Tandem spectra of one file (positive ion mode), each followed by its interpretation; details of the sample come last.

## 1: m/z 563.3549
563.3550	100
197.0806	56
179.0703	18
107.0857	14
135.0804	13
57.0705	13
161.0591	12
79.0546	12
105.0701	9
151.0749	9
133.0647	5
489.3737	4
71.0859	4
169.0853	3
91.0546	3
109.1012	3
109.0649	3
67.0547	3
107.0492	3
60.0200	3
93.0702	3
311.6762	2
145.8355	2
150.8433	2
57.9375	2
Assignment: Fragments with one fitting formula: 109.1012 C8H13+, 109.0649 C7H9O+, 107.0857 C8H11+, 105.0701 C8H9+, 91.0546 C7H7+, 79.0546 C6H7+, 71.0859 C5H11+, 67.0547 C5H7+, 57.0705 C4H9+. Retention time: 548 s.

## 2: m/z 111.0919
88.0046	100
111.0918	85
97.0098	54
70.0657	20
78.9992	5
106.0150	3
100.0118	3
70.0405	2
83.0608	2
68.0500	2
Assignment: Ion formula probably C6H11N2+. Possibly formed in the source. Much of the strong signal is not assigned to this ion. Retention time: 546 s.

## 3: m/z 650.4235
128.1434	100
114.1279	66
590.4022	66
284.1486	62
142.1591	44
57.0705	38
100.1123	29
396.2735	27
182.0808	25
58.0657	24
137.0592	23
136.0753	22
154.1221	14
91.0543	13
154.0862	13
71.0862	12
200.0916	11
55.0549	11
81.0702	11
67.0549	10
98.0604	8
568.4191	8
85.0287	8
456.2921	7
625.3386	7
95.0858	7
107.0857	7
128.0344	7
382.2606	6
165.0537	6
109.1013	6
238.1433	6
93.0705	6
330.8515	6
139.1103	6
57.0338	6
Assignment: Precursor loses C2H4O2 to 590.4022. Fragments with one fitting formula: 142.1591 C9H20N+, 128.1434 C8H18N+, 128.0344 C5H6NO3+, 114.1279 C7H16N+, 109.1013 C8H13+, 107.0857 C8H11+, 100.1123 C6H14N+, 98.0604 C5H8NO+, 95.0858 C7H11+, 93.0705 C7H9+, 91.0543 C7H7+, 85.0287 C4H5O2+, 81.0702 C6H9+, 71.0862 C5H11+, 67.0549 C5H7+, 58.0657 C3H8N+, 57.0705 C4H9+, 57.0338 C3H5O+, 55.0549 C4H7+. Retention time: 547 s.

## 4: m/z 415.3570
415.3563	100	precursor
81.0703	25	C6H9+
95.0858	22	C7H11+
397.3446	10
109.1014	9	C8H13+
57.0706	8	C4H9+
107.0859	8	C8H11+
69.0703	8	C5H9+
55.0549	8	C4H7+
175.1115	8	C12H15O+
119.0855	8	C9H11+
105.0701	6	C8H9+
159.1172	6	C12H15+
131.0856	6	C10H11+
97.1014	6	C7H13+
93.0700	5	C7H9+
79.0548	5	C6H7+
145.1008	5	C11H13+
71.0860	5	C5H11+
157.1011	5	C12H13+
121.1010	5	C9H13+
67.0547	5	C5H7+
83.0859	5	C6H11+
123.1166	4	C9H15+
133.1009	4	C10H13+
379.3354	4	C28H43+ (2 H2O lost)
173.1325	4	C13H17+
147.1165	4	C11H15+
135.1165	3	C10H15+
149.1320	3	C11H17+
121.0646	3	C8H9O+
163.1112	2	C11H15O+
91.0546	2	C7H7+
107.0490	2	C7H7O+
211.1477	2	C16H19+
253.1939	2
Assignment: Likely formula C28H46O2 ([M+H]+, ion C28H47O2+). Class: Steroids and steroid derivatives. Confidence 0.84. Retention time: 547 s.
Candidates for C28H46O2 [M+H]+, with the chance of each: 7-Ketocampesterol, CC(C)C(C)CCC(C)C1CCC2C3C(=O)C=C4CC(O)CCC4(C)C3CCC12C 0.12; CC(C)C(C)CCC(C)C1CCC2C3C(C=O)=C4CC(O)CCC4(C)C3CCC12C 0.10; 5a-Campestan-3,6-dion, CC(C)C(C)CCC(C)C1CCC2C3CC(=O)C4CC(=O)CCC4(C)C3CCC12C 0.04; CCC(CCCC1CCC2C3C(=O)C=C4CC(O)CCC4(C)C3CCC12C)C(C)C 0.04; CC(CCCC(C)(C)C)C1CCC2C3C(=O)C=C4CC(O)CCC4(C)C3CCC12C 0.03; not listed 0.67

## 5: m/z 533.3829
177.0544	100	C10H9O3+
145.0282	45	C9H5O2+
533.3805	27	precursor
117.0336	20	C8H5O+
149.0596	7	C9H9O2+
186.0548	7
89.0390	6	C7H5+
Assignment: [M+H]+ of C32H52O6; probably COc1cc(C=CC(=O)OCCCCCCCCCCCCCCCCCCCCCC(=O)O)ccc1O or a near isomer. Class: Cinnamic acids and derivatives. Confidence 0.71. Retention time: 547 s.
Candidates for C32H52O6 [M+H]+, with the chance of each: COc1cc(C=CC(=O)OCCCCCCCCCCCCCCCCCCCCCC(=O)O)ccc1O 0.71; not listed 0.29

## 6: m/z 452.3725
228.1225	100	C11H18NO4+
136.1120	94	C9H14N+
210.1122	89	C11H16NO3+
71.0861	42	C5H11+
57.0706	34	C4H9+
182.1176	32	C10H16NO2+
150.0910	31	C9H12NO+
109.1013	27	C8H13+
168.1014	26	C9H14NO2+
164.1065	24	C10H14NO+
137.0958	22	C9H13O+
95.0859	22	C7H11+
134.0964	19	C9H12N+
155.1062	18	C9H15O2+
93.0702	11	C7H9+
119.0853	11	C9H11+
121.1012	9	C9H13+
200.1279	9	C10H18NO3+
81.0701	4	C6H9+
122.0964	4	C8H12N+
94.0654	4	C6H8N+
69.0703	4
91.0543	3
192.1009	3
80.0499	3
344.3269	2
Assignment: Ion formula probably C27H50NO4+. Class: Fatty Acyls. Confidence 0.76. Retention time: 552 s.

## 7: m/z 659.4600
659.4589	100	precursor
223.1438	27	C12H19N2O2+
269.1489	25
599.4380	20	C34H60N2NaO5+ (C2H4O2 lost)
139.1227	16	C8H15N2+
57.0706	15	C4H9+
333.1415	13	C15H22N2NaO5+
577.4556	7	C32H62N2NaO5+ (C4H2O2 lost)
177.1385	7	C11H17N2+
381.2739	7
334.1257	6	C15H21NNaO6+
417.2713	5	C22H38N2NaO4+
335.2679	5	C18H36N2NaO2+
465.3306	5	C24H46N2NaO5+
357.2501	4
353.2051	4	C16H30N2NaO5+
487.3116	4
71.0860	3	C5H11+
443.3225	3
137.1070	3	C8H13N2+
305.1470	3	C14H22N2NaO4+
206.1170	3	C12H16NO2+
241.1547	2	C12H21N2O3+
331.1984	2	C17H28N2NaO3+
205.1333	2	C12H17N2O+
306.2036	2	C16H29NNaO3+
273.1197	2
85.0287	2	C4H5O2+
547.3369	2	C28H48N2NaO7+
251.1383	2	C13H19N2O3+
124.0994	2
375.1908	2	C18H28N2NaO5+
70.9058	1
306.1296	1
169.0970	1
188.1068	1
Assignment: Ion formula probably C36H64N2NaO7+. Confidence 0.59. Retention time: 551 s.

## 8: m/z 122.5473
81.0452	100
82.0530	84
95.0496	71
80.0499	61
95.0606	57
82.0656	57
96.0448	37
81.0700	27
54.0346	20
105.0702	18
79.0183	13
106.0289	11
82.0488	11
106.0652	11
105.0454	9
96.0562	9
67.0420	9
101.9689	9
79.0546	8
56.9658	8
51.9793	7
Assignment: Not annotated. Retention time: 545 s.

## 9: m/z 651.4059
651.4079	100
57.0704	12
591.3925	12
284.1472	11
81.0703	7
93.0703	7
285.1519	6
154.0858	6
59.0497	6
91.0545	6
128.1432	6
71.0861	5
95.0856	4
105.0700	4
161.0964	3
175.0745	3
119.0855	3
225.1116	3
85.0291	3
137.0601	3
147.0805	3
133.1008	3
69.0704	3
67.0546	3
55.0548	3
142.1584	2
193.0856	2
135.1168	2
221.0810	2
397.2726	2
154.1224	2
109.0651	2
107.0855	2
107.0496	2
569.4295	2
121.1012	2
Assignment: Fragments with one fitting formula: 135.1168 C10H15+, 133.1008 C10H13+, 128.1432 C8H18N+, 121.1012 C9H13+, 119.0855 C9H11+, 109.0651 C7H9O+, 107.0855 C8H11+, 107.0496 C7H7O+, 105.0700 C8H9+, 95.0856 C7H11+, 93.0703 C7H9+, 91.0545 C7H7+, 85.0291 C4H5O2+, 81.0703 C6H9+, 71.0861 C5H11+, 69.0704 C5H9+, 67.0546 C5H7+, 59.0497 C3H7O+, 57.0704 C4H9+, 55.0548 C4H7+. Commonly read as 91.0545 (benzyl or tropylium), though other structures fit. Retention time: 544 s.

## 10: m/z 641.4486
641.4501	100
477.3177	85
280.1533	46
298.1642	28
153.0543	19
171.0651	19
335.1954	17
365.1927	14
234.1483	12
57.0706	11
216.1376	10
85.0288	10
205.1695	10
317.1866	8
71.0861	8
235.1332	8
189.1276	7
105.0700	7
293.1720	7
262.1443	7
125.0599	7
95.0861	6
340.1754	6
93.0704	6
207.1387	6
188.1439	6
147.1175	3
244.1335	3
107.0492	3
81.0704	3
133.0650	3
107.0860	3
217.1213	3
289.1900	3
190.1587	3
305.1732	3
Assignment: Fragments with one fitting formula: 125.0599 C7H9O2+, 105.0700 C8H9+, 95.0861 C7H11+, 93.0704 C7H9+, 85.0288 C4H5O2+, 71.0861 C5H11+, 57.0706 C4H9+. Retention time: 548 s.

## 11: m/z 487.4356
469.4239	100	C29H57O4+ (H2O lost)
69.0704	50	C5H9+
57.0705	50	C4H9+
71.0860	42	C5H11+
83.0859	36	C6H11+
55.0549	34	C4H7+
95.0857	30	C7H11+
81.0703	28	C6H9+
97.1015	23	C7H13+
85.1017	23	C6H13+
377.3765	22
93.0702	20	C7H9+
109.1011	17	C8H13+
121.1011	17	C9H13+
67.0548	17	C5H7+
107.0858	16	C8H11+
135.1169	12	C10H15+
451.4138	12	C29H55O3+ (2 H2O lost)
97.0652	11	C6H9O+
149.1322	9	C11H17+
177.1635	9	C13H21+
111.1169	8	C8H15+
139.1118	8	C9H15O+
123.1169	8	C9H15+
359.3645	7
125.0963	5	C8H13O+
237.2201	4
79.0548	4
163.1477	4
57.0341	3
191.1790	3
181.1590	3
153.1269	3
219.2112	3
167.1426	3
99.0806	2
Assignment: Tentatively the lipid MG 26:0;O (C29H58O5, [M+H]+). Confidence 0.52. Retention time: 549 s.

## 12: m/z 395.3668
395.3666	100	precursor
81.0703	48	C6H9+
145.1010	40	C11H13+
159.1166	33	C12H15+
95.0858	33	C7H11+
69.0704	28	C5H9+
105.0701	21	C8H9+
57.0705	20	C4H9+
133.1010	20	C10H13+
131.0853	18	C10H11+
147.1168	18	C11H15+
67.0548	17	C5H7+
93.0701	16	C7H9+
107.0857	16	C8H11+
109.1013	16	C8H13+
83.0859	15	C6H11+
71.0860	15	C5H11+
119.0856	14	C9H11+
91.0545	14	C7H7+
123.1169	14	C9H15+
117.0698	13	C9H9+
173.1320	12	C13H17+
97.1013	11	C7H13+
55.0549	10	C4H7+
161.1322	9	C12H17+
121.1012	9	C9H13+
79.0547	9	C6H7+
85.1016	9	C6H13+
111.1171	8	C8H15+
157.1008	8	C12H13+
213.1633	8	C16H21+
135.1169	6	C10H15+
199.1477	6	C15H19+
255.2100	6	C19H27+
187.1478	6	C14H19+
129.0696	5	C10H9+
Assignment: Likely formula C29H50O2 ([M+H-2H2O]+, ion C29H47+). Confidence 0.86. Retention time: 552 s.

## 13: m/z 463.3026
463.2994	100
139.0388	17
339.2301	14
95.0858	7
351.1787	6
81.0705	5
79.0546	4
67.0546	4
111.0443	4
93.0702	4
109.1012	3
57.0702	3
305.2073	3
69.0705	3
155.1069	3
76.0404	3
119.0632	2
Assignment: Fragments with one fitting formula: 155.1069 C9H15O2+, 111.0443 C6H7O2+, 109.1012 C8H13+, 95.0858 C7H11+, 93.0702 C7H9+, 81.0705 C6H9+, 79.0546 C6H7+, 69.0705 C5H9+, 67.0546 C5H7+, 57.0702 C4H9+. Retention time: 544 s.

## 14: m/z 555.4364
254.1381	100	C13H20NO4+
236.1277	25	C13H18NO3+
190.1225	24	C12H16NO+
208.1331	20	C12H18NO2+
163.1117	17	C11H15O+
107.0493	14	C7H7O+
162.1276	12	C11H16N+
57.0706	10	C4H9+
85.0289	8	C4H5O2+
71.0861	8	C5H11+
312.2969	7
180.1377	6	C11H18NO+
218.1172	6	C13H16NO2+
121.1008	6	C9H13+
121.0648	6	C8H9O+
88.0762	5	C4H10NO+
145.1011	5	C11H13+
271.2814	5
181.1221	5	C11H17O2+
311.2944	5	C20H39O2+
270.2794	5	C17H36NO+
124.1123	4	C8H14N+
70.0657	4
147.1165	4
95.0858	3
135.1165	3
102.0915	3
Assignment: Ion formula probably C31H59N2O6+. Confidence 0.57. Retention time: 546 s.

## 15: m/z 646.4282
646.4274	100	precursor
216.1378	13	C14H18NO+
234.1484	11	C14H20NO2+
414.2602	9
474.2831	8	C25H41NNaO6+
57.0706	8	C4H9+
586.4083	7	C33H57NNaO6+ (C2H4O2 lost)
189.1280	7	C13H17O+
71.0861	7	C5H11+
280.1538	6	C15H22NO4+
244.1320	6	C13H19NNaO2+
262.1439	6	C15H20NO3+
174.1271	5	C12H16N+
302.1352	5
105.0701	4	C8H9+
207.1370	4
188.1427	4
133.0647	4	C9H9O+
217.1214	4
362.1566	4	C17H25NNaO6+
235.1324	4	C14H19O3+
107.0854	3	C8H11+
161.0595	3	C10H9O2+
526.3875	2	C31H53NNaO4+
171.1161	2	C13H15+
190.1585	2	C13H20N+
391.2059	2
242.1140	1
95.0859	1	C7H11+
161.1320	1	C12H17+
91.0545	1	C7H7+
85.0291	1	C4H5O2+
81.0706	1	C6H9+
67.0548	1	C5H7+
121.1012	1	C9H13+
147.1160	1
Assignment: Ion formula probably C35H61NNaO8+. This scan alone may not settle the call. Confidence 0.75. Retention time: 550 s.

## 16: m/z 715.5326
715.5331	100	precursor
489.3654	53
602.4500	27	C33H61N3NaO5+
376.2806	14	C18H38N3O5+
443.3597	12
572.4371	9
279.1672	6
459.3542	6
556.4438	5
392.2513	4	C19H35N3NaO4+
154.0836	2	C6H13NNaO2+
59.0497	1
584.4392	1
685.5225	1
Assignment: Ion formula probably C39H72N4NaO6+. Confidence 0.69. Retention time: 552 s.

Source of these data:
MS platform: Q Exactive Plus
This injection: run type: pooled QC; method: C18 reverse phase, positive mode, Q Exactive Plus
Project: Universtiy of Oklahoma USA soils 2019
Tags: soil, citizen science
